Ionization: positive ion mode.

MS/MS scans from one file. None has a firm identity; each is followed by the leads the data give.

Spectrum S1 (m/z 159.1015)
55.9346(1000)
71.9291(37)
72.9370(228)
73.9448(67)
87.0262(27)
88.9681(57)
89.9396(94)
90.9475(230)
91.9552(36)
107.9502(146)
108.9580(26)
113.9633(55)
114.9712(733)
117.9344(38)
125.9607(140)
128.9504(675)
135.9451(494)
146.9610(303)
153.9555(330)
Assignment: Reads as inorganic or metal-containing ion. Estimated probability 0.80.

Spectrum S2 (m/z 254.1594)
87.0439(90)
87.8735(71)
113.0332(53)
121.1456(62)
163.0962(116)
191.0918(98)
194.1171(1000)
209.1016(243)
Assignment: Ion formula probably C10H24NO6+. This spectrum alone may not be enough to confirm it. Some main peaks are unassigned, so the spectrum may be mixed.

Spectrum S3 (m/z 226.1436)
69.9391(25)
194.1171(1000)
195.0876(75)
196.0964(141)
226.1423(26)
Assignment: Ion formula probably C12H20NO3+. Estimated probability 0.65.
Fragment ions: m/z 226.1423 C12H20NO3+ (precursor) | m/z 196.0964 C10H14NO3+ loss of C2H6 | m/z 194.1171 C11H16NO2+ loss of CH4O
